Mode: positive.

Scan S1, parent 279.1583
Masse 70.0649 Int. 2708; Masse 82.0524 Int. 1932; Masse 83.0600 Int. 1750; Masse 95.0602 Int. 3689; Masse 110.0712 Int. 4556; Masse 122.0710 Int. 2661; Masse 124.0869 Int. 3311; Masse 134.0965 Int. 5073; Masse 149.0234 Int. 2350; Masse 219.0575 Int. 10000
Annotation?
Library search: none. No confident formula. Small ions: 134.0965 C9H12N+, 124.0869 C6H10N3+, 122.0710 C6H8N3+, 110.0712 C5H8N3+, 95.0602 C5H7N2+, 83.0600 C4H7N2+, 70.0649 C4H8N+. It comes off at 4.9 min.

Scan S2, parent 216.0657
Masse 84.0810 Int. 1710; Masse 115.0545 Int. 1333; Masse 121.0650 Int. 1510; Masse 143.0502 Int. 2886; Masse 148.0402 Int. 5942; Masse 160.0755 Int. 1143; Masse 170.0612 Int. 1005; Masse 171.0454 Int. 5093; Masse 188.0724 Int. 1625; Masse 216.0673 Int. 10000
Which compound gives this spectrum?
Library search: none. No confident formula. Small ions: 121.0650 C8H9O+, 115.0545 C9H7+. It comes off at 4.9 min.

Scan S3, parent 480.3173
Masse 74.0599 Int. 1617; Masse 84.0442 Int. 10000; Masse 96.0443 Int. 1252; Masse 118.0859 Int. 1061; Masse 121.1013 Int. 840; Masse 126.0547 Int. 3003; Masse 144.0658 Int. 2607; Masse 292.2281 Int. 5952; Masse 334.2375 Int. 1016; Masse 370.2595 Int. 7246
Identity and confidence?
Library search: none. No confident formula. Small ions: 144.0658 C6H10NO3+, 126.0547 C6H8NO2+, 121.1013 C9H13+, 118.0859 C5H12NO2+, 96.0443 C5H6NO+, 84.0442 C4H6NO+, 74.0599 C3H8NO+. It comes off at 5.8 min.

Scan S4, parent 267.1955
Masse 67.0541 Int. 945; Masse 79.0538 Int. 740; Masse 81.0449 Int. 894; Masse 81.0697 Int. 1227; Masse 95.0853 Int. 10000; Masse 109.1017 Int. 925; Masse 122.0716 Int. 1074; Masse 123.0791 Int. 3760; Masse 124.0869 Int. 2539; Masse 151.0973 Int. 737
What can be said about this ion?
Tentative composition C16H27O3+. This spectrum alone may not be enough to confirm it. It comes off at 5.9 min.
Annotated peaks: 122.0716: C8H10O+•; 109.1017: C8H13+; 95.0853: C7H11+; 81.0697: C6H9+; 79.0538: C6H7+; 67.0541: C5H7+

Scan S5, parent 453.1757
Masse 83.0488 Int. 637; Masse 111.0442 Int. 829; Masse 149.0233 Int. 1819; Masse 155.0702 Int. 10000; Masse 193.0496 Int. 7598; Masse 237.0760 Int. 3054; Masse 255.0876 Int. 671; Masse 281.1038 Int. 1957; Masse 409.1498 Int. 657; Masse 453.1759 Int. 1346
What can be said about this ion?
Tentatively O=C1CCCCC(=O)OCCOCCOC(=O)c2cccc(c2)C(=O)OCCOCCO1 or a related isomer (C22H28O10, [M+H]+). Class: Carboxylic acids and derivatives. It comes off at 6.4 min.
Possible structures for C22H28O10 [M+H]+ (probability): O=C1CCCCC(=O)OCCOCCOC(=O)c2ccccc2C(=O)OCCOCCO1 0.30; O=C1CCCCC(=O)OCCOCCOC(=O)c2cccc(c2)C(=O)OCCOCCO1 0.23; O=C1CCCCC(=O)OCCOCCOC(=O)c2ccc(cc2)C(=O)OCCOCCO1 (in silico) 0.03; other 0.44
Annotated peaks: 453.1759: C22H29O10+ (precursor); 409.1498: C20H25O9+; 237.0760: C12H13O5+; 193.0496: C10H9O4+; 155.0702: C8H11O3+; 149.0233: C8H5O3+; 111.0442: C6H7O2+; 83.0488: C5H7O+

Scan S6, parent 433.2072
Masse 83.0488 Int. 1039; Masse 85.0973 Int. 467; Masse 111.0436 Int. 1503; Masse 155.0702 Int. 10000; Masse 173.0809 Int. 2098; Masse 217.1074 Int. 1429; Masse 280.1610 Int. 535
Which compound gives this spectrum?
Tentatively 1,4,7,14,17,20-hexaoxacyclohexacosane-8,13,21,26-tetrone, O=C1CCCCC(=O)OCCOCCOC(=O)CCCCC(=O)OCCOCCO1 (C20H32O10, [M+H]+). Class: Carboxylic acids and derivatives. It comes off at 7.1 min.
Possible structures for C20H32O10 [M+H]+ (probability): 1,4,7,14,17,20-hexaoxacyclohexacosane-8,13,21,26-tetrone, O=C1CCCCC(=O)OCCOCCOC(=O)CCCCC(=O)OCCOCCO1 0.64; other 0.36
Annotated peaks: 217.1074: C10H17O5+; 173.0809: C8H13O4+; 155.0702: C8H11O3+; 111.0436: C6H7O2+; 83.0488: C5H7O+

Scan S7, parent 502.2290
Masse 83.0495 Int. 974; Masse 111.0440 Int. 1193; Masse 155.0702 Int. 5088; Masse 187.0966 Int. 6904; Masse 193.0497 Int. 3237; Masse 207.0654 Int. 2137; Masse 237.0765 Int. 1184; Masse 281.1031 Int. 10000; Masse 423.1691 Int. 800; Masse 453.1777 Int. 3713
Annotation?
C23H36NO11+; most likely C23H32O11 as [M+NH4]+. No structure assigned. Class: Carboxylic acids and derivatives. It comes off at 7.6 min.
Annotated peaks: 237.0765: C12H13O5+; 207.0654: C11H11O4+; 193.0497: C10H9O4+; 187.0966: C9H15O4+; 155.0702: C8H11O3+; 111.0440: C6H7O2+; 83.0495: C5H7O+

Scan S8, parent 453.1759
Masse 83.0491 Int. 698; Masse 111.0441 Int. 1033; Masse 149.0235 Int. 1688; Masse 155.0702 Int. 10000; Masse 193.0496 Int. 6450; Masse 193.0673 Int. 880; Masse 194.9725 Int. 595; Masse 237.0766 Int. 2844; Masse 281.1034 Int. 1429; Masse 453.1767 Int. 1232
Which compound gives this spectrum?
Tentatively O=C1CCCCC(=O)OCCOCCOC(=O)c2cccc(c2)C(=O)OCCOCCO1 or a related isomer (C22H28O10, [M+H]+). It comes off at 7.9 min.
Possible structures for C22H28O10 [M+H]+ (probability): O=C1CCCCC(=O)OCCOCCOC(=O)c2ccccc2C(=O)OCCOCCO1 0.30; O=C1CCCCC(=O)OCCOCCOC(=O)c2cccc(c2)C(=O)OCCOCCO1 0.23; O=C1CCCCC(=O)OCCOCCOC(=O)c2ccc(cc2)C(=O)OCCOCCO1 (in silico) 0.03; other 0.44
Annotated peaks: 453.1767: C22H29O10+ (precursor); 193.0496: C10H9O4+; 155.0702: C8H11O3+; 149.0235: C8H5O3+; 111.0441: C6H7O2+; 83.0491: C5H7O+

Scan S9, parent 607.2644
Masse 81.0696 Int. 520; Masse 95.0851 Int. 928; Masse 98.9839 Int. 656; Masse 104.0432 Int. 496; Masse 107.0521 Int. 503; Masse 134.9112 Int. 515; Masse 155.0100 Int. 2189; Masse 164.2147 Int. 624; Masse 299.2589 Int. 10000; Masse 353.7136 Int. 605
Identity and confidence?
C24H49O13P2+; most likely C24H48O13P2 as [M+H]+. No structure assigned. It comes off at 8.3 min.
Possible structures for C24H48O13P2 [M+H]+ (probability): CCC(=O)OCC(COP(=O)(O)OCC(O)COP(=O)(O)O)OC(=O)CCCCCCCCCCCC(C)C 0.13; CCCCCCCCCCCCCCC(=O)OCC(COP(=O)(O)OCC(O)COP(=O)(O)O)OC(=O)CC 0.13; CCC(=O)OC(COC(=O)CCCCCCCCCCCC(C)C)COP(=O)(O)OCC(O)COP(=O)(O)O 0.08; CCCCCCCCCCCCCCC(=O)OC(COC(=O)CC)COP(=O)(O)OCC(O)COP(=O)(O)O 0.08; other 0.58
Annotated peaks: 299.2589: C18H35O3+; 155.0100: C3H8O5P+; 98.9839: H4O4P+; 95.0851: C7H11+; 81.0696: C6H9+

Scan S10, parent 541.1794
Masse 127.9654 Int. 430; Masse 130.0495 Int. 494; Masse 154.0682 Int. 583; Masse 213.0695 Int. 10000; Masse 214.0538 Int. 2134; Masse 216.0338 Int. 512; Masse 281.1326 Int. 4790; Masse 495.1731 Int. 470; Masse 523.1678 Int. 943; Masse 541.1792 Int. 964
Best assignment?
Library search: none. Tentative formulas, best first: C31H29N2O5S+ 0.68; C23H33N4O7S2+ 0.09. Top candidate: [M+H]+ of C31H28N2O5S. Assuming C31H29N2O5S+: assigned ions: 523.1678 C31H27N2O4S+, 495.1731 C30H27N2O3S+, 214.0538 C9H12NO3S+, 154.0682 C8H12NS+, 130.0495 C5H8NO3+. It comes off at 8.6 min.

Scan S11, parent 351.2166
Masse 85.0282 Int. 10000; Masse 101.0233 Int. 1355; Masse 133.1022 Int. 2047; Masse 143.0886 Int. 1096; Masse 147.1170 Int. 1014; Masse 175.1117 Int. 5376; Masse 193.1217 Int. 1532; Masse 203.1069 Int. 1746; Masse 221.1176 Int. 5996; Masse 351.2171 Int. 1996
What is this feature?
Tentative composition C20H31O5+. It comes off at 8.7 min.
Annotated peaks: 351.2171: C20H31O5+ (precursor); 221.1176: C13H17O3+; 203.1069: C13H15O2+; 193.1217: C12H17O2+; 175.1117: C12H15O+; 147.1170: C11H15+; 101.0233: C4H5O3+; 85.0282: C4H5O2+

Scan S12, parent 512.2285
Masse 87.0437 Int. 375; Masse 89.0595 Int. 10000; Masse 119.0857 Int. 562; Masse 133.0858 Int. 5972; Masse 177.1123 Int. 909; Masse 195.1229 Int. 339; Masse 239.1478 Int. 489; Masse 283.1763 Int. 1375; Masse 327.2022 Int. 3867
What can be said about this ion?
Tentative composition C29H36O6P+. The selected precursor is its M+1 isotope peak. It comes off at 9.9 min.

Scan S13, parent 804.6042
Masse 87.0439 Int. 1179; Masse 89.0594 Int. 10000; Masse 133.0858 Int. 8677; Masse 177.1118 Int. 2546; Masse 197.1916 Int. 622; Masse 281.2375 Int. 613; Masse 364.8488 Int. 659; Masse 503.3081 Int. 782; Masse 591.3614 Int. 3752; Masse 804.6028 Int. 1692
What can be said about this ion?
Tentative composition C40H86NO14+. Class: Organooxygen compounds. It comes off at 10.3 min.
Possible structures for C40H82O14 [M+NH4]+ (probability): CCCCCCCCCCCCCCOCCOCCOCCOCCOCCOCCOCCOCCOCCOCCOCCOCCOCCO 0.42; other 0.58
Annotated peaks: 804.6028: C40H86NO14+ (precursor); 177.1118: C8H17O4+; 133.0858: C6H13O3+; 89.0594: C4H9O2+; 87.0439: C4H7O2+

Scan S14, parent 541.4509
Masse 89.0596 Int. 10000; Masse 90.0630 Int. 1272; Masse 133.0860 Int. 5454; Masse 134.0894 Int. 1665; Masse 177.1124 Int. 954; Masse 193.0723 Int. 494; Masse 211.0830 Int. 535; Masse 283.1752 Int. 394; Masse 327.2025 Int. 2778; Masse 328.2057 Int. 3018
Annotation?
Tentatively CCCCCCCCCCCCCCOCCOCCOCCOCCOCCOCCOCCO or a related isomer (C28H58O8, [M+NH4]+). The selected precursor is its M+1 isotope peak. It comes off at 10.5 min.

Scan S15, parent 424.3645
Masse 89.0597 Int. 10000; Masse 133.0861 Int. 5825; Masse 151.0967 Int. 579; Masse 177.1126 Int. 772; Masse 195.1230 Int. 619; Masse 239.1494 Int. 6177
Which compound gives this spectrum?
Likely Laureth-5, CCCCCCCCCCCCOCCOCCOCCOCCOCCO or a close isomer (C22H46O6, [M+NH4]+). It comes off at 10.8 min.
Possible structures for C22H46O6 [M+NH4]+ (probability): Laureth-5, CCCCCCCCCCCCOCCOCCOCCOCCOCCO 0.49; CCCCCCCCCCC(C)OCCOCCOCCOCCOCCO 0.17; CCCCCCCCCC(CC)OCCOCCOCCOCCOCCO 0.09; CCCCCCCC(CCCC)OCCOCCOCCOCCOCCO 0.04; other 0.21
Annotated peaks: 239.1494: C10H23O6+; 195.1230: C8H19O5+; 151.0967: C6H15O4+

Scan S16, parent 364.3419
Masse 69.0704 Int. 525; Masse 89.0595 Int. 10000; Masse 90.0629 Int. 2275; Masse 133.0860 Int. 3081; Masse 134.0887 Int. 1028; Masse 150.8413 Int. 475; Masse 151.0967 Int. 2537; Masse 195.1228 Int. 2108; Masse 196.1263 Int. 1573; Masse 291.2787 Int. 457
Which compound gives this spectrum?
C20H46NO4+; most likely C20H42O4 as [M+NH4]+. No structure assigned. It comes off at 10.9 min.
Possible structures for C20H42O4 [M+NH4]+ (probability): 2-[2-(2-tetradecoxyethoxy)ethoxy]ethanol, CCCCCCCCCCCCCCOCCOCCOCCO 0.52; other 0.48
Annotated peaks: 151.0967: C6H15O4+; 69.0704: C5H9+

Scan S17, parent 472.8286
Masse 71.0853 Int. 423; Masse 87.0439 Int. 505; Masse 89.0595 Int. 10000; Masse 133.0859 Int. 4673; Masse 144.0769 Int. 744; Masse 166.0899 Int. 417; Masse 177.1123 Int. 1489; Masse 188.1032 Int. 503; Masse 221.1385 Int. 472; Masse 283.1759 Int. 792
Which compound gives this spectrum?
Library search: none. No confident formula. Small ions: 144.0769 C5H10N3O2+, 133.0859 C6H13O3+, 89.0595 C4H9O2+, 87.0439 C4H7O2+. It comes off at 11.0 min.

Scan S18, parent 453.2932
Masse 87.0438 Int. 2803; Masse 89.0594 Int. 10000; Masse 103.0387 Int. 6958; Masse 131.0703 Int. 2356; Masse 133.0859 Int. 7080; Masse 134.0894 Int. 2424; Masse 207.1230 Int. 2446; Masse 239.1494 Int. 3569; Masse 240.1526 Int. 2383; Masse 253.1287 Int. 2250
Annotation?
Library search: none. No confident formula. Small ions: 133.0859 C6H13O3+, 131.0703 C6H11O3+, 103.0387 C4H7O3+, 89.0594 C4H9O2+, 87.0438 C4H7O2+. It comes off at 11.0 min.

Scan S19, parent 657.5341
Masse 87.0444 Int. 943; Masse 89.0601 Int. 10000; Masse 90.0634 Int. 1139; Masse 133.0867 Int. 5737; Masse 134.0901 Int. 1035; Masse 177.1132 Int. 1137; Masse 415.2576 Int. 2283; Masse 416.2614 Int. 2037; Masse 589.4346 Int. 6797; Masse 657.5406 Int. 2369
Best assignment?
C34H74NO10+; most likely C34H70O10 as [M+NH4]+. No structure assigned. The selected precursor is its M+1 isotope peak. It comes off at 11.3 min.

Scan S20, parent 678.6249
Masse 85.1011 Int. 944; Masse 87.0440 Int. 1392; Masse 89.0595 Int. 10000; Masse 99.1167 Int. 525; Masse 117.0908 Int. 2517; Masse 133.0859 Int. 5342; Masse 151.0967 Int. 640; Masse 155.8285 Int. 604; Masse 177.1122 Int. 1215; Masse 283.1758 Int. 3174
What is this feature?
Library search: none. No confident formula. Small ions: 151.0967 C6H15O4+, 133.0859 C6H13O3+, 117.0908 C6H13O2+, 99.1167 C7H15+, 89.0595 C4H9O2+, 87.0440 C4H7O2+, 85.1011 C6H13+. It comes off at 12.0 min.

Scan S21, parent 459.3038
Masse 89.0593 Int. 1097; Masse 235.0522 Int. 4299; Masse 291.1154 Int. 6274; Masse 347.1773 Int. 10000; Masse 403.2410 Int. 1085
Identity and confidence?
C28H44O3P+; most likely C28H43O3P as [M+H]+. No structure assigned. It comes off at 12.1 min.
Possible structures for C28H43O3P [M+H]+ (probability): bis(2,4-ditert-butylphenyl) hydrogen phosphite, CC(C)(C)c1ccc(OP(O)Oc2ccc(C(C)(C)C)cc2C(C)(C)C)c(C(C)(C)C)c1 0.49; bis(3,5-ditert-butylphenyl) hydrogen phosphite, CC(C)(C)c1cc(OP(O)Oc2cc(C(C)(C)C)cc(C(C)(C)C)c2)cc(C(C)(C)C)c1 0.03; bis(3,4-ditert-butylphenyl) hydrogen phosphite, CC(C)(C)c1ccc(OP(O)Oc2ccc(C(C)(C)C)c(C(C)(C)C)c2)cc1C(C)(C)C 0.03; other 0.45
Annotated peaks: 347.1773: C20H28O3P+; 235.0522: C12H12O3P+

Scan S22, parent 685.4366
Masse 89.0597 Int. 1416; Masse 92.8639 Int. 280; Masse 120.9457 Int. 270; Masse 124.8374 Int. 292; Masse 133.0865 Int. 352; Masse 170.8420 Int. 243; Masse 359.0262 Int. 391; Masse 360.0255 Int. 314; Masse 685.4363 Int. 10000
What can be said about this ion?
The ion is C42H63NaO4P+. This ion alone may not settle the call. It comes off at 12.5 min.

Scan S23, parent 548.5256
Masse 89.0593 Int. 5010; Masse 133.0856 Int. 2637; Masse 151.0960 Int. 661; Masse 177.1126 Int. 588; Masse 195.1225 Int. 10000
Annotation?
Tentative composition C32H70NO5+. It comes off at 13.3 min.
Possible structures for C32H66O5 [M+NH4]+ (probability): CCCCCCCCCCCCCCCCCCCCCCCCOCCOCCOCCOCCO (in silico) 0.15; other 0.85
Annotated peaks: 195.1225: C8H19O5+; 151.0960: C6H15O4+

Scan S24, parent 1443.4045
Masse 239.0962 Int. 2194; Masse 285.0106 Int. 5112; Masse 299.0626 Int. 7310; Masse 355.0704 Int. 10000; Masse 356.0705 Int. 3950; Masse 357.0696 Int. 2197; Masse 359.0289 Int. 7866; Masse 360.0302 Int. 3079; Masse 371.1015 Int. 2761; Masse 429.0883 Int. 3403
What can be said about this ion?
Reads as siloxane background ion. It comes off at 13.8 min.

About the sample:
Organism: Amycolatopsis japonicum
Acquired on: Orbitrap ID-X
Preparation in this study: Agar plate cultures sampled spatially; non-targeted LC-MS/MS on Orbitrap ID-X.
Setting: agar plate
Genotype: EDDS gene deletion mutant
Data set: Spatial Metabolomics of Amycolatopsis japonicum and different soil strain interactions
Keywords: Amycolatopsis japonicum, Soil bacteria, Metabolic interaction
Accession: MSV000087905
